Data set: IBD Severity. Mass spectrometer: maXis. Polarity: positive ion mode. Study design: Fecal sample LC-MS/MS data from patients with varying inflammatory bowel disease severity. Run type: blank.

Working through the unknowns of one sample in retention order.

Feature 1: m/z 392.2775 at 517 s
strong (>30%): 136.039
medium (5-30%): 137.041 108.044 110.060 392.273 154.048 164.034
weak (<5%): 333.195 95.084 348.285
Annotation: Likely 5-(hexadecanoylamino)-2-hydroxybenzoic acid, CCCCCCCCCCCCCCCC(=O)Nc1ccc(O)c(C(=O)O)c1 or a close isomer (C23H37NO4, [M+H]+). Class: Benzene and substituted derivatives. Confidence 0.73.
Candidates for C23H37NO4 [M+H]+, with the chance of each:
- 5-(hexadecanoylamino)-2-hydroxybenzoic acid, CCCCCCCCCCCCCCCC(=O)Nc1ccc(O)c(C(=O)O)c1, p=73%
- other, p=27%
Annotated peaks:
- 164.034 = C8H6NO3+
- 154.048 = C7H8NO3+
- 136.039 = C7H6NO2+
- 110.060 = C6H8NO+
- 108.044 = C6H6NO+

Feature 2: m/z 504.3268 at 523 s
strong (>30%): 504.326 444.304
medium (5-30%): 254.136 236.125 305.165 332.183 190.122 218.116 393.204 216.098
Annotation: Best ion formula, uncertain: C27H47NNaO6+. Confidence 0.61.
Annotated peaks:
- 504.326 = C27H47NNaO6+ precursor
- 444.304 = C25H43NNaO4+
- 332.183 = C17H27NNaO4+
- 236.125 = C11H19NNaO3+
- 218.116 = C13H16NO2+
- 216.098 = C11H15NNaO2+
- 190.122 = C12H16NO+

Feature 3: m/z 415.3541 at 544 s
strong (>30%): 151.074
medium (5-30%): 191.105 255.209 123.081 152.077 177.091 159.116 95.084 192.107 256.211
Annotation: Best ion formula, uncertain: C28H47O2+. Class: Prenol lipids. Confidence 0.87.
Candidates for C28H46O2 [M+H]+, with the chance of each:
- CC(C)=CCCC(C)CCCC(C)CCCC1(C)CCc2cc(O)c(C)c(C)c2O1, p=28%
- CC(C)=CCCC(C)CCCC(C)CCCC1(C)CCc2c(C)c(O)cc(C)c2O1, p=13%
- other, p=59%
Annotated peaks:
- 255.209 = C19H27+
- 191.105 = C12H15O2+
- 177.091 = C11H13O2+
- 159.116 = C12H15+
- 151.074 = C9H11O2+
- 123.081 = C8H11O+

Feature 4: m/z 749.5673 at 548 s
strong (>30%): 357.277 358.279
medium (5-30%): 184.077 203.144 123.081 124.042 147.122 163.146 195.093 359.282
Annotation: Best ion formula, uncertain: C48H77O6+. Confidence 0.88.
Annotated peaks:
- 357.277 = C24H37O2+
- 163.146 = C12H19+
- 123.081 = C8H11O+

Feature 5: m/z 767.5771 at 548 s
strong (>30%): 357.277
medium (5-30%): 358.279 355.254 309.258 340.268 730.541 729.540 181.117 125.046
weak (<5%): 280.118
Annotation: Likely CC(CCC(=O)OC1CCC2(C)C(C1)CC(O)C1C2CCC2(C)C(C(C)CCC(=O)O)CCC12)C1CCC2C3CC(O)C4CC(O)CCC4(C)C3CCC12C or a close isomer (C48H78O7, [M+H]+). Class: Steroids and steroid derivatives. Confidence 0.74.
Candidates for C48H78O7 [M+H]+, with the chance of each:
- CC(CCC(=O)OC1CCC2(C)C(C1)CC(O)C1C2CCC2(C)C(C(C)CCC(=O)O)CCC12)C1CCC2C3C(O)CC4CC(O)CCC4(C)C3CCC12C, p=14%
- CC(CCC(=O)OC1CCC2(C)C(C1)CC(O)C1C2CCC2(C)C(C(C)CCC(=O)O)CCC12)C1CCC2C3CC(O)C4CC(O)CCC4(C)C3CCC12C, p=4%
- other, p=82%
Annotated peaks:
- 357.277 = C24H37O2+
- 309.258 = C23H33+

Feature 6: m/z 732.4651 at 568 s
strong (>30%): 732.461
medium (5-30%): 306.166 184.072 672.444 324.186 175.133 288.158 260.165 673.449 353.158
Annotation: Precursor loses C2H4O2 to 672.444.

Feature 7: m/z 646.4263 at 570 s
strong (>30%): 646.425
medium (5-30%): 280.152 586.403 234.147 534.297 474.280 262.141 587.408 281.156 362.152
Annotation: Precursor loses C2H4O2 to 586.403.

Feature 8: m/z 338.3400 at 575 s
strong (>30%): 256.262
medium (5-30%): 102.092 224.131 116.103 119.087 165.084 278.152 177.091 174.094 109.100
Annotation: C22H44NO+; most likely C22H43NO as [M+H]+. No structure assigned. Confidence 0.71.
Annotated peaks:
- 256.262 = C16H34NO+
- 109.100 = C8H13+

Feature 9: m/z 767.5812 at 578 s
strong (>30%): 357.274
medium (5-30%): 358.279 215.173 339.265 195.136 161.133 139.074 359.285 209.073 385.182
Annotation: The ion is C48H79O7+. A better scan would help confirm this. Some main peaks are unassigned, so the spectrum may be mixed.

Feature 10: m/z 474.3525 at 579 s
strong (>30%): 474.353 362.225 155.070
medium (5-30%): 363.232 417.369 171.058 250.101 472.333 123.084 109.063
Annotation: No annotation.

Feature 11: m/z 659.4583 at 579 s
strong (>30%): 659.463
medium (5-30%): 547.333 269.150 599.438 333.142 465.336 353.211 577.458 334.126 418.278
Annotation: Best ion formula, uncertain: C36H64N2NaO7+. This spectrum alone may not be enough to confirm it. Confidence 0.54.
Annotated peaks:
- 659.463 = C36H64N2NaO7+ precursor
- 599.438 = C34H60N2NaO5+
- 577.458 = C34H61N2O5+
- 547.333 = C28H48N2NaO7+
- 353.211 = C23H29O3+

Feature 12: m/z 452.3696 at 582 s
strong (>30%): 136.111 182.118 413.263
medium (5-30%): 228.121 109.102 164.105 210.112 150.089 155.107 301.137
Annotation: Low-mass fragments fit 155.107 C9H15O2+, 136.111 C9H14N+.

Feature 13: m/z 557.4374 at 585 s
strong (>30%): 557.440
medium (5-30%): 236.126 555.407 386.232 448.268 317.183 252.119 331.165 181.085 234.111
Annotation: Not annotated.

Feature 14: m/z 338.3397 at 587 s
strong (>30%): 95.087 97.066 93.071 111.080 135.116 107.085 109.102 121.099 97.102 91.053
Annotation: Probably FA 22:1 amide, C22H43NO, as [M+H]+. Confidence 0.76.
Annotated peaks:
- 135.116 = C10H15+
- 111.080 = C7H11O+
- 109.102 = C8H13+
- 107.085 = C8H11+
- 97.102 = C7H13+
- 93.071 = C7H9+
- 91.053 = C7H7+

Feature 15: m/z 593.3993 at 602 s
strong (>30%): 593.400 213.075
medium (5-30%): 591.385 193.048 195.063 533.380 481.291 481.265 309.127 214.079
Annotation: [M+Na]+ of C32H58O8; best candidate, uncertain: tris(2-ethylhexyl) 2-acetyloxypropane-1,2,3-tricarboxylate, CCCCC(CC)COC(=O)CC(CC(=O)OCC(CC)CCCC)(OC(C)=O)C(=O)OCC(CC)CCCC. A better scan would help confirm this. Confidence 0.53.
Candidates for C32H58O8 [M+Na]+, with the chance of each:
- tris(2-ethylhexyl) 2-acetyloxypropane-1,2,3-tricarboxylate, CCCCC(CC)COC(=O)CC(CC(=O)OCC(CC)CCCC)(OC(C)=O)C(=O)OCC(CC)CCCC, p=53%
- CC(=O)OC(CC(=O)OCCCCCC(C)C)(CC(=O)OCCCCCC(C)C)C(=O)OCCCCCC(C)C, p=5%
- other, p=42%
Annotated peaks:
- 593.400 = C32H58NaO8+ precursor
- 533.380 = C30H54NaO6+
- 213.075 = C10H13O5+
- 193.048 = C10H9O4+
